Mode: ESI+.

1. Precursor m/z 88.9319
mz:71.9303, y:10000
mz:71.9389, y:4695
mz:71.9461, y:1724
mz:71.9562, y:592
Likely inorganic or metal-containing ion. A better scan would help confirm this. tR 19.1 min.

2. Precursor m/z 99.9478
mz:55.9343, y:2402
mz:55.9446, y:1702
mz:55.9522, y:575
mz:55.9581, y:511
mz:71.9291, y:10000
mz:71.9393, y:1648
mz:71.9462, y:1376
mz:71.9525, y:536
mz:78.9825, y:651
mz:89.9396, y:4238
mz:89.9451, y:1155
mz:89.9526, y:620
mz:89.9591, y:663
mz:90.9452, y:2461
Likely inorganic or metal-containing ion. tR 18.6 min.

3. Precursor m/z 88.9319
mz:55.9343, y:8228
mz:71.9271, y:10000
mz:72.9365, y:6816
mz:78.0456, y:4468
Likely inorganic or metal-containing ion. A better scan would help confirm this. tR 18.9 min.

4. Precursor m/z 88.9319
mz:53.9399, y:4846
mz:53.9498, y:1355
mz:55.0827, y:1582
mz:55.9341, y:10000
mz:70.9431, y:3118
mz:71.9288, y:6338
Likely inorganic or metal-containing ion. tR 18.8 min.

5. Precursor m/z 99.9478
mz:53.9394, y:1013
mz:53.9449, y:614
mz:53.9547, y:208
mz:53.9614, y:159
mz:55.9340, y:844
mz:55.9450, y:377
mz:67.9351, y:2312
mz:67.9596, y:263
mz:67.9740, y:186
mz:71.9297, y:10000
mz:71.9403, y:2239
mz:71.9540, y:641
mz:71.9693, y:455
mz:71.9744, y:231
Likely inorganic or metal-containing ion. tR 18.7 min.

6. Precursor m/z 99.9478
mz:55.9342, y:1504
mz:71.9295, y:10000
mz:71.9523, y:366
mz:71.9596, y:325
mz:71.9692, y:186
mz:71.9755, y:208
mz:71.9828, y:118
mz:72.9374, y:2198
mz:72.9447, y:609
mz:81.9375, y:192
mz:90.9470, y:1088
Likely inorganic or metal-containing ion. tR 18.6 min.

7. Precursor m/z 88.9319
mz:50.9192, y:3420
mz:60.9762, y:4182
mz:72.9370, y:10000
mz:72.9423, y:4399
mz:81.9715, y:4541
Likely inorganic or metal-containing ion. A better scan would help confirm this. tR 19.2 min.

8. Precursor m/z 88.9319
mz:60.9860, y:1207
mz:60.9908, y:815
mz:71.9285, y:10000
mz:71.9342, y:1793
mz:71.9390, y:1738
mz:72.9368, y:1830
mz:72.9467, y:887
Likely inorganic or metal-containing ion. tR 18.7 min.

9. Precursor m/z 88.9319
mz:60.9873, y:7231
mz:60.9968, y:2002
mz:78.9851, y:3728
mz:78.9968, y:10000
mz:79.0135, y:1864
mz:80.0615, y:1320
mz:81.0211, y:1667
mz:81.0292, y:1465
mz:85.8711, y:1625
Likely inorganic or metal-containing ion. A better scan would help confirm this. tR 19.3 min.

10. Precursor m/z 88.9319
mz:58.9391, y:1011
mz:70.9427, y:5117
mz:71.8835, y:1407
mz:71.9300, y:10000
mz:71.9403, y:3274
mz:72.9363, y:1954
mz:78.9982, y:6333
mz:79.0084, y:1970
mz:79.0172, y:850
Likely inorganic or metal-containing ion. A better scan would help confirm this. tR 19.1 min.

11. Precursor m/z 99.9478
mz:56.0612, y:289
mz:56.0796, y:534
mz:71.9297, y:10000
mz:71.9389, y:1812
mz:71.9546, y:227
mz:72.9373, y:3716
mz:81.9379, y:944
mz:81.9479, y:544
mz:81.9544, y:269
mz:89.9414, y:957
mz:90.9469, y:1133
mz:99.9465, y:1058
Likely inorganic or metal-containing ion. tR 18.5 min.

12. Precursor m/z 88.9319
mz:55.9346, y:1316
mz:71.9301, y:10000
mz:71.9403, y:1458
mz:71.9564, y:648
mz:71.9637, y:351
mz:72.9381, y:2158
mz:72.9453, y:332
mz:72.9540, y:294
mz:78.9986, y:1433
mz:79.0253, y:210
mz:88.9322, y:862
Likely inorganic or metal-containing ion. tR 18.6 min.

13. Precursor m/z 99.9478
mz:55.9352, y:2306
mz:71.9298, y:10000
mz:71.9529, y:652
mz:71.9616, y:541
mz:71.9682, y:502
Likely inorganic or metal-containing ion. tR 18.9 min.

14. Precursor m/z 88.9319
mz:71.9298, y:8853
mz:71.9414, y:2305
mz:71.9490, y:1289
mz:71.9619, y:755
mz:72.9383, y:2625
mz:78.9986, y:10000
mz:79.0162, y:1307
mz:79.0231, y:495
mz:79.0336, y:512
Likely inorganic or metal-containing ion. tR 19.0 min.

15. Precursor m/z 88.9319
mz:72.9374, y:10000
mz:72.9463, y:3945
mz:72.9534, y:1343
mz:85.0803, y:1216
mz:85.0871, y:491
Likely inorganic or metal-containing ion. tR 19.4 min.

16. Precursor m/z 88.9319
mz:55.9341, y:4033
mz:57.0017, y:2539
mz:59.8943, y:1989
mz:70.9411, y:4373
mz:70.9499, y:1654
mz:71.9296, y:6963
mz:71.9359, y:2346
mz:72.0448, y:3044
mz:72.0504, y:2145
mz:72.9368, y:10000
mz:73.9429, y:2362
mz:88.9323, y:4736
Likely inorganic or metal-containing ion. A better scan would help confirm this. tR 18.4 min.

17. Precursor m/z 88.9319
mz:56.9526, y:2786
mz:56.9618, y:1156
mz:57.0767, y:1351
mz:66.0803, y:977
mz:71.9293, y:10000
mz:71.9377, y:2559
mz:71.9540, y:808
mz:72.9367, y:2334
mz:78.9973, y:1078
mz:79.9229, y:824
Likely inorganic or metal-containing ion. tR 18.4 min.

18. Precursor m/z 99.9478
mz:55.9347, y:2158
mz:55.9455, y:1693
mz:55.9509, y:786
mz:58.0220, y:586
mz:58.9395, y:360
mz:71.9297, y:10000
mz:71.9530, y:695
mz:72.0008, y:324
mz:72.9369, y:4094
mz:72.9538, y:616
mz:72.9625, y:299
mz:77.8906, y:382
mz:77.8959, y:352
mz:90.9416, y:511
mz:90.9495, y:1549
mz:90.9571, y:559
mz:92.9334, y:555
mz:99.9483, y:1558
Likely inorganic or metal-containing ion. tR 18.5 min.

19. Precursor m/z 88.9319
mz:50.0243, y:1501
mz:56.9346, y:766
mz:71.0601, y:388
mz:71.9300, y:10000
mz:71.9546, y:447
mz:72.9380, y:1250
Likely inorganic or metal-containing ion. tR 18.5 min.

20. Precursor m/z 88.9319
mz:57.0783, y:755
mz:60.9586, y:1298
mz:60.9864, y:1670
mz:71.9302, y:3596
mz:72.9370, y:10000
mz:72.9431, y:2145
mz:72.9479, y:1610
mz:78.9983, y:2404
Likely inorganic or metal-containing ion. tR 18.3 min.

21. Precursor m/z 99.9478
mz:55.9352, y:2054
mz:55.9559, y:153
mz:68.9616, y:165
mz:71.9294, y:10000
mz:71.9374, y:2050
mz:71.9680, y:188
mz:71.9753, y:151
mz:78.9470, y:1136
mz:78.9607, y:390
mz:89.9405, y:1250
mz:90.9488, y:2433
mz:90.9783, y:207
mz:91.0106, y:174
Likely inorganic or metal-containing ion. tR 18.8 min.

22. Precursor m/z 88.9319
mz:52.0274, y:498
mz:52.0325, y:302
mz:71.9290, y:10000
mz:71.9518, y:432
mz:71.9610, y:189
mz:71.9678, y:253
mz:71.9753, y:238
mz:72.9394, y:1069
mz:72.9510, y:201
Likely inorganic or metal-containing ion. tR 18.5 min.

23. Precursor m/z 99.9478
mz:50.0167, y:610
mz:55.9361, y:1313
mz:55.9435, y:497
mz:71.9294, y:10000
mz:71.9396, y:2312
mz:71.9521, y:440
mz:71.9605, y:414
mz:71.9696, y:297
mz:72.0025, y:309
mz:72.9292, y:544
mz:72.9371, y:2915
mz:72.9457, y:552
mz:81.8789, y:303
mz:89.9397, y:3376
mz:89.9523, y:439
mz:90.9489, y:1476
Likely inorganic or metal-containing ion. tR 18.5 min.

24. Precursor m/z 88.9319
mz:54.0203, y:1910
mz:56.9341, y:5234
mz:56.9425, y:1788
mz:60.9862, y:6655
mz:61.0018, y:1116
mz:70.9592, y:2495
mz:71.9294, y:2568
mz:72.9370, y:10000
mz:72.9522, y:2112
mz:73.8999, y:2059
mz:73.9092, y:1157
Likely inorganic or metal-containing ion. A better scan would help confirm this. tR 18.6 min.

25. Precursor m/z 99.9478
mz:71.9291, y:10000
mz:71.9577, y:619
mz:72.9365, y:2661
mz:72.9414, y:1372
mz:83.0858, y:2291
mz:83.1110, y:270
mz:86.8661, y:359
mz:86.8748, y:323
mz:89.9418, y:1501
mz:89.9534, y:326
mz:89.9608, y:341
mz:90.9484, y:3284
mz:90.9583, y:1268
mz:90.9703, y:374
Likely inorganic or metal-containing ion. A better scan would help confirm this. tR 18.7 min.

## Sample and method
Organism or sample type: Bacillus subtilis
MS platform: 6545 Q-TOF LC/MS
Preparation in this study: Culture extracts analysed by LC-MS/MS on an Agilent 6545 Q-TOF.
Strain: NCIB 3610
Project: Bacillus subtilis 3610 TTC induction preliminary results v1
